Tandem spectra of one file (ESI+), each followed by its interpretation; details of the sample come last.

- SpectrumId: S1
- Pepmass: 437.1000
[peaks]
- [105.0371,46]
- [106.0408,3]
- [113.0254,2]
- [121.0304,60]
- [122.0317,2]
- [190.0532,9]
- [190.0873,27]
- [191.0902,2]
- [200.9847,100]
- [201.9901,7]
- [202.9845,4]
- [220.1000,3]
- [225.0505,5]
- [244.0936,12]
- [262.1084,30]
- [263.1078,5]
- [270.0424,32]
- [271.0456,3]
Formula candidates: C19H21N2O8S+ (score 0.16, explains 100%). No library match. Elutes at 194 s.

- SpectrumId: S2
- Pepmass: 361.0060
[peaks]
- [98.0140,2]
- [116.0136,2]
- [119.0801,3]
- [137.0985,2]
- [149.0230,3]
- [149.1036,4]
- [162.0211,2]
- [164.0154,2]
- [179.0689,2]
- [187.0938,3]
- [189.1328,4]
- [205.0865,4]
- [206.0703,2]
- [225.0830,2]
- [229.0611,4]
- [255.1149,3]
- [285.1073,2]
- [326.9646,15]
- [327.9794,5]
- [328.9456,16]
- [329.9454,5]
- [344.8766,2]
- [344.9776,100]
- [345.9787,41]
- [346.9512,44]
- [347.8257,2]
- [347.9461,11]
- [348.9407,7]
Reads as inorganic or metal-containing ion. (p = 0.80). Elutes at 198 s.

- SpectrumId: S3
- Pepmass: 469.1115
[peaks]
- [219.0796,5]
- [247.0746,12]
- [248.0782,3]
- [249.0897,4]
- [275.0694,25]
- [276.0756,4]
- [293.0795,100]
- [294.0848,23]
Losses from the precursor: C6H8O6 to 293.0795. Best ion formula, uncertain: C22H22NaO10+. This scan alone may not settle the call. (p = 0.69). Elutes at 199 s.

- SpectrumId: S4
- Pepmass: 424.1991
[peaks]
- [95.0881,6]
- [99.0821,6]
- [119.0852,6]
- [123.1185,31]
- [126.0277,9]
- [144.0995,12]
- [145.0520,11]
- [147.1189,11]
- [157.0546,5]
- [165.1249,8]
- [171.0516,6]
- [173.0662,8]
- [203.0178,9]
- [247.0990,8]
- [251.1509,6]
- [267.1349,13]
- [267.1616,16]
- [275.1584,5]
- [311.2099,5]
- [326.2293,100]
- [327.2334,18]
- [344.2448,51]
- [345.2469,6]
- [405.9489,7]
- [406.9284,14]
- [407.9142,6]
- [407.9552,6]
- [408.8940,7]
Losses from the precursor: SO3 to 344.2448. No confident formula. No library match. Elutes at 203 s.

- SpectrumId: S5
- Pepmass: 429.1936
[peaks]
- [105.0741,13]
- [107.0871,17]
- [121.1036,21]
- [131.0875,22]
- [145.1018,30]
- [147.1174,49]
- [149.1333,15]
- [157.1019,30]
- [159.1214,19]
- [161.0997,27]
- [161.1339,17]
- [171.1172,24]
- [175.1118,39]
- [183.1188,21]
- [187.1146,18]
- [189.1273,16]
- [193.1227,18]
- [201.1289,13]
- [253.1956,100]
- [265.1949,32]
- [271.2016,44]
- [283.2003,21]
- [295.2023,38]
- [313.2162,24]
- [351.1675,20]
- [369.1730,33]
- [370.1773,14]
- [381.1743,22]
Losses from the precursor: C2H4O2 to 369.1730. By mass alone: 171.1172 C13H15+, 157.1019 C12H13+, 147.1174 C11H15+, 145.1018 C11H13+, 107.0871 C8H11+. Formula candidates: C22H29N4O3S+ (score 0.17, explains 96%). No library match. Elutes at 205 s.

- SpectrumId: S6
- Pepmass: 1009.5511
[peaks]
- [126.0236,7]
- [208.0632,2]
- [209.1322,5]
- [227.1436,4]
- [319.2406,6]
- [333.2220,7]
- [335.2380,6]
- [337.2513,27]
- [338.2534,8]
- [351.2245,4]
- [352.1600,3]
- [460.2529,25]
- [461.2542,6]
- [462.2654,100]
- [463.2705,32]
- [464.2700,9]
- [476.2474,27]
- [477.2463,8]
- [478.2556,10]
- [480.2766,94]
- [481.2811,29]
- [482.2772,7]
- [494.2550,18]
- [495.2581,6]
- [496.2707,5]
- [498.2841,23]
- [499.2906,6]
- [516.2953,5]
Best ion formula, uncertain: C52H85N2O13S2+. Another ion of the same compound would help confirm this. (p = 0.64). Elutes at 213 s.

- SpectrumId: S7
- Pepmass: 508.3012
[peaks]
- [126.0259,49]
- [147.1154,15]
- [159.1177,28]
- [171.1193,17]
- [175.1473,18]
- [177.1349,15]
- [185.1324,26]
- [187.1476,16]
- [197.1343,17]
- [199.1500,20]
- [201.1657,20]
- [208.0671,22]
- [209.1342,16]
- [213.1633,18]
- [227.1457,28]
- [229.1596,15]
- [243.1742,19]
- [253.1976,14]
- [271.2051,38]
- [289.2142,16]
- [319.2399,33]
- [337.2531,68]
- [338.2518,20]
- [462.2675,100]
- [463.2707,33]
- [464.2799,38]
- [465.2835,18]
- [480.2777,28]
By mass alone: 159.1177 C12H15+. No confident formula. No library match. Elutes at 260 s.

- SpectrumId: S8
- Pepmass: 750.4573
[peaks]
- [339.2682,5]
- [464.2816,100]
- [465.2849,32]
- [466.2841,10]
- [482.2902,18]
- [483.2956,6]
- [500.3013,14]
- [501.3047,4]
Formula candidates: C44H64NO9+ (score 0.12, explains 95%). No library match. Elutes at 269 s.

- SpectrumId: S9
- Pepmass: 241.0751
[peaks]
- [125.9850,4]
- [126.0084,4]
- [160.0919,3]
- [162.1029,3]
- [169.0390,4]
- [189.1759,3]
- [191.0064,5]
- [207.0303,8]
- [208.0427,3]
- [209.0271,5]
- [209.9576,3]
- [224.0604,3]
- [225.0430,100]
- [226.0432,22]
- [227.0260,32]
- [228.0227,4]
Reads as siloxane background ion. (p = 0.95). Elutes at 280 s.

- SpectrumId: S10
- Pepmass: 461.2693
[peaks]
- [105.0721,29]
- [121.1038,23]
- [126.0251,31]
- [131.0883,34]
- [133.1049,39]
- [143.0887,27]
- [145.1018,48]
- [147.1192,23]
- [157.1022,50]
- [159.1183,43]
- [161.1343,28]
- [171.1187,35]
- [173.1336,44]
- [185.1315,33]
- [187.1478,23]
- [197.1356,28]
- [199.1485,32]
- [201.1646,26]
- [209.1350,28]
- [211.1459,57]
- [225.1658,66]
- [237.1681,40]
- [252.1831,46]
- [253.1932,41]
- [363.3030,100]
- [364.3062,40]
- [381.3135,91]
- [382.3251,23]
Losses from the precursor: SO3 to 381.3135. By mass alone: 157.1022 C12H13+, 145.1018 C11H13+. No confident formula. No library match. Elutes at 317 s.

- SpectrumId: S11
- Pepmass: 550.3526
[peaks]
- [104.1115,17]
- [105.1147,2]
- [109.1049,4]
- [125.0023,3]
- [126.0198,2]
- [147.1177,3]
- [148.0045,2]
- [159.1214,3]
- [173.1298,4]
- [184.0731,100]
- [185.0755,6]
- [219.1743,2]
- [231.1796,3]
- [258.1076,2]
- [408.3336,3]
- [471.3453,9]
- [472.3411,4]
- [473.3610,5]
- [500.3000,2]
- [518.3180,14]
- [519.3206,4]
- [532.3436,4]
Tentatively the lipid PC 19:1 (C27H52NO8P, [M+H]+). (p = 0.70). Elutes at 330 s.

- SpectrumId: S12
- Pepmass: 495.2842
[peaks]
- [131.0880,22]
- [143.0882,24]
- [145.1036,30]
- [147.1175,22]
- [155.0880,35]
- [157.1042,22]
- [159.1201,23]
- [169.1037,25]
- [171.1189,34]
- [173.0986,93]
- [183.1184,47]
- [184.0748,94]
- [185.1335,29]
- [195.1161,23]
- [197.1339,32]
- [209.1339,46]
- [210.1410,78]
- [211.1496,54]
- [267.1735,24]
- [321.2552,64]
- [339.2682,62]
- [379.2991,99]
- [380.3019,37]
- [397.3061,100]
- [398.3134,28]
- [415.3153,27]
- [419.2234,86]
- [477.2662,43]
Losses from the precursor: H3PO4 to 397.3061. By mass alone: 147.1175 C11H15+. No confident formula. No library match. Elutes at 331 s.

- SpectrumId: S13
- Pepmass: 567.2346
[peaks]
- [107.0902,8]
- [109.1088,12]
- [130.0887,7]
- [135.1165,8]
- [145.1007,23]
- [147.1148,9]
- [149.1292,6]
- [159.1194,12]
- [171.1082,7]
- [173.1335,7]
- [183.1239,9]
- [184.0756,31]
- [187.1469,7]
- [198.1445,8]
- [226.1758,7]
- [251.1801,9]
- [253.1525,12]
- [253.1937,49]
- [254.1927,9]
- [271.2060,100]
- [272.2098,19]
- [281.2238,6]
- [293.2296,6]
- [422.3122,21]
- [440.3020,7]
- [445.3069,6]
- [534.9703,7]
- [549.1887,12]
By mass alone: 173.1335 C13H17+. No confident formula. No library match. Elutes at 378 s.

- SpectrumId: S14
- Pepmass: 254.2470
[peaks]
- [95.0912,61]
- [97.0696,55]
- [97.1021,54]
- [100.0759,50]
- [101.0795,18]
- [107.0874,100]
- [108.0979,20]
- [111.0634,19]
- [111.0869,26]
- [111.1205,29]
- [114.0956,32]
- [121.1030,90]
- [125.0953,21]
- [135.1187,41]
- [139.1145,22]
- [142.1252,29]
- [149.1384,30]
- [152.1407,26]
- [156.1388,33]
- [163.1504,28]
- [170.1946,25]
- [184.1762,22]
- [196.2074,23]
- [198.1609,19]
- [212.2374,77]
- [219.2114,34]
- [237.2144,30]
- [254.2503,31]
Losses from the precursor: H2O + NH3 to 219.2114, C2H2O to 212.2374. Best ion formula, uncertain: C16H32NO+. Much of the strong signal is not assigned to this ion. Elutes at 395 s.

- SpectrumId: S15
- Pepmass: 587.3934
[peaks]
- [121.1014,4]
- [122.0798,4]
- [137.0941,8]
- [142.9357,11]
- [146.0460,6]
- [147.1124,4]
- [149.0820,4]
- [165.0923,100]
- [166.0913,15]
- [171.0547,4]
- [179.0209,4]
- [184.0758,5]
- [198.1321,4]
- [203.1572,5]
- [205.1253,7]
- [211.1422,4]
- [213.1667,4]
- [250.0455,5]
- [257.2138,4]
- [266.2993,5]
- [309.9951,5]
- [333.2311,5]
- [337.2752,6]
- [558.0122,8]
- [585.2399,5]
Best ion formula, uncertain: C35H55O7+. Another ion of the same compound would help confirm this. (p = 0.76). Elutes at 404 s.

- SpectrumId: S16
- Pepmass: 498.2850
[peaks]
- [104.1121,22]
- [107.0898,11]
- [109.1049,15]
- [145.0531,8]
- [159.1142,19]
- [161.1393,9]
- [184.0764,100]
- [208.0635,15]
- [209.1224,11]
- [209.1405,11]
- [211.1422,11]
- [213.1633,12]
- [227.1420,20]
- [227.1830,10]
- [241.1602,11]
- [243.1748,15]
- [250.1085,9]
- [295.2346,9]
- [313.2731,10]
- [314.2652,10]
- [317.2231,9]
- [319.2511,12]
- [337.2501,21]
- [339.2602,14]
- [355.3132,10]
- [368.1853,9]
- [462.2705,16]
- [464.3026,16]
By mass alone: 161.1393 C6H17N4O+. No confident formula. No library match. Elutes at 406 s.

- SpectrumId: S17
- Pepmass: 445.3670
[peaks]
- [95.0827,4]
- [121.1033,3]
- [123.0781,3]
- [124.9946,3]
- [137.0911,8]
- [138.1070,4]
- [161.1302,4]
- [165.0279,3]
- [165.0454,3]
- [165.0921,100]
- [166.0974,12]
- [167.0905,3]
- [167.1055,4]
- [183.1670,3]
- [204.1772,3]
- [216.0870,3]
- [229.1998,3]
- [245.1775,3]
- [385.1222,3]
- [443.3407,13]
Best ion formula, uncertain: C29H49O3+. Likely class: Steroids and steroid derivatives. This scan alone may not settle the call. (p = 0.89). Elutes at 415 s.

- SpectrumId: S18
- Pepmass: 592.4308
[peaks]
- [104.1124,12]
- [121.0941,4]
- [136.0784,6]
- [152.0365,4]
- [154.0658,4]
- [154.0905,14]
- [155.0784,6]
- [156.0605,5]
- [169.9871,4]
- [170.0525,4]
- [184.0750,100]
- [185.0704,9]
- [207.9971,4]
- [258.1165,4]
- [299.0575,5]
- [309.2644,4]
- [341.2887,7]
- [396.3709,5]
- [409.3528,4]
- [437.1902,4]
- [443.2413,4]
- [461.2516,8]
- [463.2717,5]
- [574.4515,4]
Probably PC O-23:1, C31H62NO7P, as [M+H]+. (p = 0.73). Elutes at 440 s.

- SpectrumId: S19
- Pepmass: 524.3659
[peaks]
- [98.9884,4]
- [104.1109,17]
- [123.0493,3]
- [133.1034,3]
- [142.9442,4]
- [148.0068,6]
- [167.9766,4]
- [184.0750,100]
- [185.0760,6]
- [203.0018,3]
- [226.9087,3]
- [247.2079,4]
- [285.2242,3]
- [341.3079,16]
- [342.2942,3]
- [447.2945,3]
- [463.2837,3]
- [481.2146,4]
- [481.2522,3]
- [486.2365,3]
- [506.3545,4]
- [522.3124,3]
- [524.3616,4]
Best ion formula, uncertain: C26H55NO7P+. Likely class: Glycerophospholipids. (p = 0.58). Elutes at 450 s.

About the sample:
Source given for the study: animalia
Acquired on: maXis
Preparation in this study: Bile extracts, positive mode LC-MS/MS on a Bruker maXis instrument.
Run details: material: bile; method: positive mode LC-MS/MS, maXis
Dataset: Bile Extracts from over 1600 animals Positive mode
Tags: Bile Acids, Animals, Bile Salts
